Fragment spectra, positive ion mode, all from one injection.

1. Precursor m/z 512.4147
512.416 45 C26H58NO8+ precursor
495.390 100 C26H55O8+ (NH3 lost)
327.196 31
284.326 9
257.249 18 C16H33O2+
221.136 6 C10H21O5+
213.220 5 C14H29O+
177.114 14
133.087 25 C6H13O3+
113.132 7 C8H17+
89.061 26 C4H9O2+
71.086 9 C5H11+
57.070 5 C4H9+
45.036 5
ID: Tentatively Dodecylheptaglycol, CCCCCCCCCCCCOCCOCCOCCOCCOCCOCCOCCO or a related isomer (C26H54O8, [M+NH4]+). Retention 481 s.
Candidates for C26H54O8 [M+NH4]+, with the chance of each: Dodecylheptaglycol, CCCCCCCCCCCCOCCOCCOCCOCCOCCOCCOCCO, p=65%; something else, p=35%

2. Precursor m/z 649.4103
649.404 40 C40H57O7+ precursor
455.352 18 C30H47O3+ (C10H10O4 lost)
437.337 100 C30H45O2+
411.339 20
411.318 21
261.182 28 C17H25O2+
215.176 9
207.172 9
203.178 24 C15H23+
201.164 16 C15H21+
195.062 41
189.161 21
177.164 12 C13H21+
177.053 86
ID: Tentatively Eucalyptolic acid, COc1cc(C=CC(=O)OC2C(O)CC3(C)C(CCC4(C)C3CC=C3C5CC(C)(C)CCC5(C(=O)O)CCC34C)C2(C)C)ccc1O or a related isomer (C40H56O7, [M+H]+). Class: Prenol lipids. A better scan would help confirm this. Retention 477 s.

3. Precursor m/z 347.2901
172.133 25 C9H18NO2+ (C9H21NO2 lost)
155.106 100 C9H15O2+ (C9H24N2O2 lost)
135.081 13 C9H11O+
125.097 34 C8H13O+
109.102 95 C8H13+
107.086 18 C8H11+
97.103 31 C7H13+
93.071 12 C7H9+
83.085 18 C6H11+
81.071 19 C6H9+
79.056 16 C6H7+
69.071 14 C5H9+
67.056 49
55.057 29
ID: Ion formula probably C18H39N2O4+. Retention 480 s.

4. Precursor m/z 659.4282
659.435 32 C42H59O6+ precursor
641.417 69 C42H57O5+ (H2O lost)
581.394 71 C40H53O3+ (C2H6O3 lost)
411.273 30 C23H39O6+
355.234 15
330.166 28
213.129 21 C15H17O+
209.130 18
172.131 24
171.114 16
157.100 17 C12H13+
155.107 38 C9H15O2+
135.081 15 C9H11O+
109.101 100 C8H13+
ID: [M+H]+ of C42H58O6; probably Fucoxanthin, CC(=O)OC1CC(C)(C)C(=C=CC(C)=CC=CC(C)=CC=CC=C(C)C=CC=C(C)C(=O)CC23OC2(C)CC(O)CC3(C)C)C(C)(O)C1 or a near isomer. Class: Prenol lipids. Retention 480 s.
Candidates for C42H58O6 [M+H]+, with the chance of each: Fucoxanthin, CC(=O)OC1CC(C)(C)C(=C=CC(C)=CC=CC(C)=CC=CC=C(C)C=CC=C(C)C(=O)CC23OC2(C)CC(O)CC3(C)C)C(C)(O)C1, p=41%; CC(=O)OC1CC(O)C(=C=C(C)C(C)=CC=CC(C)=CC=CC=C(C)C=CC=C(C)C(=O)CC23OC2(C)CC(O)CC3(C)C)C(C)(C)C1, p=6%; something else, p=53%

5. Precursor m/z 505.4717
278.247 19 C18H32NO+
261.222 25 C18H29O+
243.209 5
228.232 100 C14H30NO+
177.162 5
163.145 5 C7H19N2O2+
135.116 6 C10H15+
123.117 6 C9H15+
121.101 7 C9H13+
109.102 8 C8H13+
107.086 6 C8H11+
95.086 7 C7H11+
81.071 5 C6H9+
67.057 4
ID: Ion formula probably C32H61N2O2+. Retention 479 s.
Candidates for C32H57NO2 [M+NH4]+, with the chance of each: CCC=CCC=CCC=CCCCCCCCC(=O)NC(=O)CCCCCCCCCCCCC (in silico), p=20%; something else, p=80%

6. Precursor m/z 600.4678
583.476 13
583.467 13
583.438 100 C30H63O10+ (NH3 lost)
583.417 13
583.403 13
495.391 16 C26H55O8+ (C4H11NO2 lost)
415.261 24
257.246 13 C16H33O2+
228.233 20 C14H30NO+
177.113 37 C8H17O4+
133.085 54 C6H13O3+
133.065 11 C9H9O+
89.060 39 C4H9O2+
45.037 11
ID: [M+NH4]+ of C30H62O10; probably Polidocanol, CCCCCCCCCCCCOCCOCCOCCOCCOCCOCCOCCOCCOCCO or a near isomer. Class: Organooxygen compounds. Retention 477 s.
Candidates for C30H62O10 [M+NH4]+, with the chance of each: Polidocanol, CCCCCCCCCCCCOCCOCCOCCOCCOCCOCCOCCOCCOCCO, p=77%; something else, p=23%

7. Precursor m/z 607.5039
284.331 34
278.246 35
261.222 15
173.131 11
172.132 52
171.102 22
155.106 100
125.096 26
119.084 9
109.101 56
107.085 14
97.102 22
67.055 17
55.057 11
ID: Low-mass fragments fit 97.102 C7H13+, 67.055 C5H7+. Tentative formulas, best first: C36H67N2O5+, score 0.33. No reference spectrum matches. Retention 481 s.

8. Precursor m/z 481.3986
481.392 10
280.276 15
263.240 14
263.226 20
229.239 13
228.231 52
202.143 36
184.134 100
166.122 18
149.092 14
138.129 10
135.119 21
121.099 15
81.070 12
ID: Low-mass fragments fit 138.129 C9H16N+, 81.070 C6H9+. Formula: undetermined. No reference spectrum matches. Retention 477 s.

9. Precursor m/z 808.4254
791.510 14
649.432 9
587.233 8
527.244 32
425.193 100
393.168 55
323.127 71 C20H19O4+
301.142 13 C18H21O4+
291.098 40
263.133 32
199.076 23 C13H11O2+
179.070 52 C10H11O3+
161.060 10 C10H9O2+
137.059 9 C8H9O2+
ID: Ion formula probably C45H62NO12+. Retention 477 s.

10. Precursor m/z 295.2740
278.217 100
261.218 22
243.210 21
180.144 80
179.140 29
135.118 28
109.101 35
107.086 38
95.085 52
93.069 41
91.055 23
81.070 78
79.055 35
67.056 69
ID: Composition C18H35N2O+; not identified further. Another ion of the same compound would help confirm this. Retention 477 s.

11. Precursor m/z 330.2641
237.088 13
189.089 24
163.075 76 C10H11O2+ (C8H25NO2 lost)
147.080 25 C10H11O+ (C8H25NO3 lost)
145.065 27 C10H9O+ (C8H27NO3 lost)
133.066 88 C9H9O+ (C9H27NO3 lost)
131.083 15
121.064 46 C8H9O+
115.056 15 C9H7+
107.048 51 C7H7O+
105.071 100 C8H9+
91.056 26 C7H7+
79.055 19 C6H7+
77.040 16 C6H5+
ID: Ion formula probably C18H36NO4+. Retention 481 s.

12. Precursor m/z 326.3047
326.301 32
309.285 29
291.270 90 C20H35O+ (H2O + NH3 lost)
273.253 100
161.131 28 C12H17+ (C8H23NO2 lost)
123.119 36
111.117 28 C8H15+
109.102 40 C8H13+
95.085 81 C7H11+
91.054 44 C7H7+
83.087 63 C6H11+
81.070 96 C6H9+
69.071 73 C5H9+
67.055 59 C5H7+
ID: Composition C20H40NO2+; not identified further. Retention 480 s.

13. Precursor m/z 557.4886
540.408 42
228.234 27 C14H30NO+
172.131 41 C9H18NO2+
155.106 100 C9H15O2+
137.137 16
137.101 17
133.086 15
125.096 24 C8H13O+
109.102 54 C8H13+
107.085 12 C8H11+
97.102 27 C7H13+
93.070 17 C7H9+
85.105 12
67.056 15 C5H7+
ID: Ion formula probably C32H65N2O5+. Retention 480 s.

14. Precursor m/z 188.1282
125.094 54
100.110 26 C6H14N+ (C3H4O3 lost)
97.103 19 C7H13+ (C2H5NO3 lost)
97.097 38
95.088 13
91.053 43 C7H7+ (C2H11NO3 lost)
83.088 23
81.070 23 C6H9+ (C3H9NO3 lost)
79.057 29
79.052 43
59.036 15
55.055 100 C4H7+ (C5H11NO3 lost)
55.020 14
44.015 13
ID: Ion formula probably C9H18NO3+. This spectrum alone may not be enough to confirm it. Retention 480 s.
Candidates for C9H17NO3 [M+H]+, with the chance of each: 9-amino-9-oxononanoic acid, NC(=O)CCCCCCCC(=O)O, p=24%; something else, p=76%

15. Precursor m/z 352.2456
335.289 27
210.108 26 C9H17NNaO3+ (C9H18O lost)
194.115 100 C9H17NNaO2+ (C9H18O2 lost)
165.113 46 C7H17O4+ (C11H18NNa lost)
164.105 9 C8H15NNaO+ (C10H20O3 lost)
150.087 19
136.072 16 C6H11NNaO+
109.103 6 C8H13+
108.042 14 C4H7NNaO+
95.090 6
94.028 32
93.071 4 C7H9+
89.059 6
81.019 83 CH5O4+
ID: C18H35NNaO4+; most likely C18H35NO4 as [M+Na]+. No structure assigned. Retention 480 s.
Candidates for C18H35NO4 [M+Na]+, with the chance of each: CCCCCCCCC1OOC(CCCCCCCC(N)=O)O1 (in silico), p=19%; something else, p=81%

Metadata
Source given for the study: unidentified soil organisms
Mass spectrometer: TripleTOF 5600
Method: positive mode, TripleTOF 5600
Material: soil
Title: Nitrogen deposition soil samples
Tags: untargeted soil metabolomics
